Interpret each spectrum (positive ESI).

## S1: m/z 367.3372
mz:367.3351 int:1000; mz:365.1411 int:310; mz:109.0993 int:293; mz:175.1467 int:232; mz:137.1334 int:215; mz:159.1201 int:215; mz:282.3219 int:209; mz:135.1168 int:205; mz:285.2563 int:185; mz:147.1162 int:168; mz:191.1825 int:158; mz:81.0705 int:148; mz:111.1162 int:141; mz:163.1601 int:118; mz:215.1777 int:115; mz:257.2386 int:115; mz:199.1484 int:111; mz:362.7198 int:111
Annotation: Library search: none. Formula: undetermined. Low-mass fragments fit 135.1168 C10H15+. Eluted at 740 s.

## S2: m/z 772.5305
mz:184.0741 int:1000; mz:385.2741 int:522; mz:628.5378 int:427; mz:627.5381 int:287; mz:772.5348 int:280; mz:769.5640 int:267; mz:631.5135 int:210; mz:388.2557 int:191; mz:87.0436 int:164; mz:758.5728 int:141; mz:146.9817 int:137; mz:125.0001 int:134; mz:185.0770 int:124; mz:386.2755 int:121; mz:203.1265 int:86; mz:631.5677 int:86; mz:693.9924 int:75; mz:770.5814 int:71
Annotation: The ion is C45H75NO7P+. A better scan would help confirm this. Eluted at 741 s.
Assigned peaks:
  87.0436 C4H7O2+
  125.0001 C2H6O4P+
  184.0741 C5H15NO4P+
  385.2741 C25H37O3+
  627.5381 C44H69NO+•
  772.5348 precursor

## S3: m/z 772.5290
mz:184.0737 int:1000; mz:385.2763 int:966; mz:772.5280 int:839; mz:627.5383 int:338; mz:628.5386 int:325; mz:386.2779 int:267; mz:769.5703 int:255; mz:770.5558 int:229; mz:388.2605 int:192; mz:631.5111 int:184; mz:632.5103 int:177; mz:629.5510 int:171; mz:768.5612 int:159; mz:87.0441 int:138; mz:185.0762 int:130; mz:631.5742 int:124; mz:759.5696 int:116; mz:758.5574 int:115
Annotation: Ion formula probably C45H75NO7P+. Eluted at 742 s.
Assigned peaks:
  87.0441 C4H7O2+
  184.0737 C5H15NO4P+
  385.2763 C28H35N+•
  388.2605 C20H39NO4P+
  627.5383 C44H69NO+•
  629.5510 C41H73O4+
  631.5111 C43H67O3+
  772.5280 precursor

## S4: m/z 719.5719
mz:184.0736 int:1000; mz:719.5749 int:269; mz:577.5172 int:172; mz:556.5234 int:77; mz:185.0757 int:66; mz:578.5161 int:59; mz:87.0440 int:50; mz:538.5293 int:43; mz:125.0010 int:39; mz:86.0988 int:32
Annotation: C39H80N2O7P+; most likely C39H79N2O7P as [M+H]+. No structure assigned. Eluted at 746 s.
Assigned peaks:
  87.0440 C4H7O2+
  184.0736 C5H15NO4P+
  578.5161 C36H68NO4+
  719.5749 precursor

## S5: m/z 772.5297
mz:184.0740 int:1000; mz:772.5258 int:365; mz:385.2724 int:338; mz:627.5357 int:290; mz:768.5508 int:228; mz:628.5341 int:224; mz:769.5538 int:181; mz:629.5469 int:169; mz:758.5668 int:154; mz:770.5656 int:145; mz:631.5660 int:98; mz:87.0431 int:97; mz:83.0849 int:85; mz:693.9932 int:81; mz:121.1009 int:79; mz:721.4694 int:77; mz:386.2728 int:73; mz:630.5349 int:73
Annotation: Ion formula probably C45H75NO7P+. Eluted at 747 s.
Assigned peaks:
  83.0849 C6H11+
  87.0431 C4H7O2+
  121.1009 C9H13+
  184.0740 C5H15NO4P+
  627.5357 C41H71O4+
  772.5258 precursor

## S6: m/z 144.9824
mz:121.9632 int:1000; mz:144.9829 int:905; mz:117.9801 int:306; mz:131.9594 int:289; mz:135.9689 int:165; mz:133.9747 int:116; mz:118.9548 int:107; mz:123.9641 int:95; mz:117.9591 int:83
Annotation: Likely inorganic or metal-containing ion. Eluted at 749 s.

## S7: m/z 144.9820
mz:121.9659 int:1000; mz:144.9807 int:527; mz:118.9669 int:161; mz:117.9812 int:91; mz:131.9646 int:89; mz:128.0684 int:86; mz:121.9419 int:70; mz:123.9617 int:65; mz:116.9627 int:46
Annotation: Likely inorganic or metal-containing ion. Eluted at 751 s.

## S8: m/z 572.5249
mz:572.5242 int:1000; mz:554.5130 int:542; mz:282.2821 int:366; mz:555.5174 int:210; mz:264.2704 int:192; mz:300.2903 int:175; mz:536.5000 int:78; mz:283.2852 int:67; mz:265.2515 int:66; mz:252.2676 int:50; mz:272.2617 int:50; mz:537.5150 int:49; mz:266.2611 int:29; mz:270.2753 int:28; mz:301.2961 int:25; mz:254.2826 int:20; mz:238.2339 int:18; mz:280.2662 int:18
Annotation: The ion is C34H70NO5+. A better scan would help confirm this. Eluted at 755 s.

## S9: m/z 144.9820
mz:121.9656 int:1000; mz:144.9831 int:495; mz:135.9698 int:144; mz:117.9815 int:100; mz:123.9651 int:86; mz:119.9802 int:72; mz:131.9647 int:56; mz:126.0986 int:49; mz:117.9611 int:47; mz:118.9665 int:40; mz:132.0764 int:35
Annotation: Likely inorganic or metal-containing ion. Eluted at 755 s.

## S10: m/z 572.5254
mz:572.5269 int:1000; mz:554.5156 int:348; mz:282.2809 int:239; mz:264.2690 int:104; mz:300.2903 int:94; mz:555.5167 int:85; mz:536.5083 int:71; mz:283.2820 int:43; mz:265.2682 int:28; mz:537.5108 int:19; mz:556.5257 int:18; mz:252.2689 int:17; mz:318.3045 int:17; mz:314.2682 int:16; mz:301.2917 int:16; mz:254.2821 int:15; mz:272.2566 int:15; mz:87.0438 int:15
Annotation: C34H70NO5+; most likely C34H69NO5 as [M+H]+. No structure assigned. A better scan would help confirm this. Eluted at 756 s.
Assigned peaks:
  87.0438 C4H7O2+
  252.2689 C17H34N+
  264.2690 C18H34N+
  300.2903 C18H38NO2+
  314.2682 C18H36NO3+
  554.5156 C34H68NO4+
  572.5269 precursor

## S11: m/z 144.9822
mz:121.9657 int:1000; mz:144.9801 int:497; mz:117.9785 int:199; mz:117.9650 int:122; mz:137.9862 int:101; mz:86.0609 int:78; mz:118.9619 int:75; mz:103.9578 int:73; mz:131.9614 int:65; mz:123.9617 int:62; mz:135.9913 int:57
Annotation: Likely inorganic or metal-containing ion. Eluted at 756 s.

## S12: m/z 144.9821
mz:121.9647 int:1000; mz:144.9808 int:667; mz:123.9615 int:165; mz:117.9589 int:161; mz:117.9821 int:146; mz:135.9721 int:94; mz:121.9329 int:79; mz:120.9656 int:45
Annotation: Ion formula probably C2H7ClO3P+. A better scan would help confirm this. Much of the strong signal is not assigned to this ion. Eluted at 758 s.

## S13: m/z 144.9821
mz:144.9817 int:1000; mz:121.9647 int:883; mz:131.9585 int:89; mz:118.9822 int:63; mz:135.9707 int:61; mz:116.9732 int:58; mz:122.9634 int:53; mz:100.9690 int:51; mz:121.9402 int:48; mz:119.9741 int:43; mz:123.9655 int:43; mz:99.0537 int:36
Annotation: Likely inorganic or metal-containing ion. Eluted at 758 s.

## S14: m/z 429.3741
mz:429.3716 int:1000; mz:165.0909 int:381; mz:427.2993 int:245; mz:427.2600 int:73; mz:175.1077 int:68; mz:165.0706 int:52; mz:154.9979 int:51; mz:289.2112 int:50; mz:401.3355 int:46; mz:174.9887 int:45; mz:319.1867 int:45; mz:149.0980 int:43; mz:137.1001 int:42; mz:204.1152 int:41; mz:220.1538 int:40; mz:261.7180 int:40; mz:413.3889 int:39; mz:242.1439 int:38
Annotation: The ion is C29H49O2+. A better scan would help confirm this. Eluted at 762 s.

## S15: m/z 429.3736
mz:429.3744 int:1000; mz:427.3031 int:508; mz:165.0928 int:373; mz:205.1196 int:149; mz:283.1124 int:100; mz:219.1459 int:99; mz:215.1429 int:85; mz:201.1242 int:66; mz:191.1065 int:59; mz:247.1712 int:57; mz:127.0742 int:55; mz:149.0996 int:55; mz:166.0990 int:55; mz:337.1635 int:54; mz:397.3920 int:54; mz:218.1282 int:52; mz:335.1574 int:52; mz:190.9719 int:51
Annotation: The ion is C29H49O2+. A better scan would help confirm this. Eluted at 763 s.

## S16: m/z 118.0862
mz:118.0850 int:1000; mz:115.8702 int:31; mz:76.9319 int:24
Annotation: Ion formula probably C5H12NO2+. A better scan would help confirm this. Eluted at 766 s.

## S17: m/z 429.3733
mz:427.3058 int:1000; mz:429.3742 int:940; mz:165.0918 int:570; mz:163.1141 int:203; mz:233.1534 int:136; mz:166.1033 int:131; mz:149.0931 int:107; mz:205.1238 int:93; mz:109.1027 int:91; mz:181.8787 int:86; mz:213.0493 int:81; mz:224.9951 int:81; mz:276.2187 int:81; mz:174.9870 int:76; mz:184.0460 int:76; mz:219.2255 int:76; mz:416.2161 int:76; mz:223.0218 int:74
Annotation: Ion formula probably C29H49O2+. Eluted at 766 s.

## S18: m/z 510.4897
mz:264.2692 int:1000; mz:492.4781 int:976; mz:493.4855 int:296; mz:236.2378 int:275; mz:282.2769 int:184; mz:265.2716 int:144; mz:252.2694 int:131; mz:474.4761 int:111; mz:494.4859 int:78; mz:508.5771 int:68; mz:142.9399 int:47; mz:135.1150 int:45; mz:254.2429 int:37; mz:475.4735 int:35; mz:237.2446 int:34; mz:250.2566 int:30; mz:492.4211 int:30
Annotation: A weak lead: Cer 32:1;O2, C32H63NO3, [M+H]+. Eluted at 770 s.
Assigned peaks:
  236.2378 C16H30N+
  252.2694 C17H34N+
  264.2692 C18H34N+
  492.4781 C32H62NO2+

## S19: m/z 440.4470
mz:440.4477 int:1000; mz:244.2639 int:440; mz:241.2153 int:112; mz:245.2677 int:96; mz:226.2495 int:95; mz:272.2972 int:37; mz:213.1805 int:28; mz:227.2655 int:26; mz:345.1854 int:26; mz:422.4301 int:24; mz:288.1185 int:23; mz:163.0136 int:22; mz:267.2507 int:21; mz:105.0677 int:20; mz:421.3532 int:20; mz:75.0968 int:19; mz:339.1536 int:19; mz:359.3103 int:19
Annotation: Ion formula probably C28H58NO2+. A better scan would help confirm this. Eluted at 774 s.
Assigned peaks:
  241.2153 C15H29O2+
  244.2639 C15H34NO+
  440.4477 precursor

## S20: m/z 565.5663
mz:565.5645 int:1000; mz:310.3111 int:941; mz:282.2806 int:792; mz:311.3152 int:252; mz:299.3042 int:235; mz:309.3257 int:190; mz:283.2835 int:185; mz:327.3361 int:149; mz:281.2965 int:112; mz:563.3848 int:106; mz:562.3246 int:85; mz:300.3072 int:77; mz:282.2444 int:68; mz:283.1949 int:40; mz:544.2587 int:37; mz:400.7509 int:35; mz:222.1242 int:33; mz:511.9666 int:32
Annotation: The ion is C36H73N2O2+. A better scan would help confirm this. Eluted at 774 s.

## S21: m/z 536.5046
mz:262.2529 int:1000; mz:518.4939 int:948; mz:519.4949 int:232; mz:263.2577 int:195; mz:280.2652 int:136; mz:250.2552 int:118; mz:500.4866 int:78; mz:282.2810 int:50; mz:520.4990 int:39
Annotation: Ion formula probably C34H66NO3+. This ion alone may not settle the call. Eluted at 775 s.
Assigned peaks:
  262.2529 C18H32N+
  518.4939 C34H64NO2+

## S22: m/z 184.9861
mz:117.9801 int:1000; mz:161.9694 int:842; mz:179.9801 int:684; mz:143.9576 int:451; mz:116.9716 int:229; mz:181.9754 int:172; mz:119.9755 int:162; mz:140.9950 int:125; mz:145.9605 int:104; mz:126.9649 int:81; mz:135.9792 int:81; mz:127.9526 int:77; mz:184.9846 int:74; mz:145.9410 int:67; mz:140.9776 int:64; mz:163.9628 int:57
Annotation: Likely inorganic or metal-containing ion. Eluted at 775 s.

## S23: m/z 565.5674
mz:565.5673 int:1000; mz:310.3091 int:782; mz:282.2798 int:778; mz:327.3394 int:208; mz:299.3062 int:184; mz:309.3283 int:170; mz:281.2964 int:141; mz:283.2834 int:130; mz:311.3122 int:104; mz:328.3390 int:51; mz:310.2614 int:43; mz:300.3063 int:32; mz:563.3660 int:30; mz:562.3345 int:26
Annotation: The ion is C36H73N2O2+. A better scan would help confirm this. Eluted at 776 s.

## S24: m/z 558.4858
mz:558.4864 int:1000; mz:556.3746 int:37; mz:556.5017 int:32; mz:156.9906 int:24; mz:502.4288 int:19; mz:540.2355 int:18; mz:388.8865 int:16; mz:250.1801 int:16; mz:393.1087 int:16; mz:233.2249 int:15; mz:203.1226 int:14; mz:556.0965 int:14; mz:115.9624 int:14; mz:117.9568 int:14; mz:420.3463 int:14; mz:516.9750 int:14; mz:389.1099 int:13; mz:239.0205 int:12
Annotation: The ion is C34H65NNaO3+. This ion alone may not settle the call. Eluted at 776 s.

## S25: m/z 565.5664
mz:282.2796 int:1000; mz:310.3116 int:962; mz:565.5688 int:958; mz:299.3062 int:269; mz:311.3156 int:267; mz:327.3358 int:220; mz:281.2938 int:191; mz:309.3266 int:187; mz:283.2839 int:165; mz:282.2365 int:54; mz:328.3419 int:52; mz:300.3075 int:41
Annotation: [M+H]+ of C36H72N2O2; a weak lead is N-[2-(hexadecanoylamino)ethyl]octadecanamide, CCCCCCCCCCCCCCCCCC(=O)NCCNC(=O)CCCCCCCCCCCCCCC or something close to it. Eluted at 777 s.
Assigned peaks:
  282.2796 C18H36NO+
  299.3062 C18H39N2O+
  309.3266 C20H41N2+
  310.3116 C20H40NO+
  565.5688 precursor
Candidates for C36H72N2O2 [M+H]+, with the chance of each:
  N-[2-(hexadecanoylamino)ethyl]octadecanamide, CCCCCCCCCCCCCCCCCC(=O)NCCNC(=O)CCCCCCCCCCCCCCC (0.47)
  not listed (0.53)

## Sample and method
Species: Mus musculus
Instrument: maXis
Treatment: poly I:C, no Streptococcus
Material: small intestine
Dataset: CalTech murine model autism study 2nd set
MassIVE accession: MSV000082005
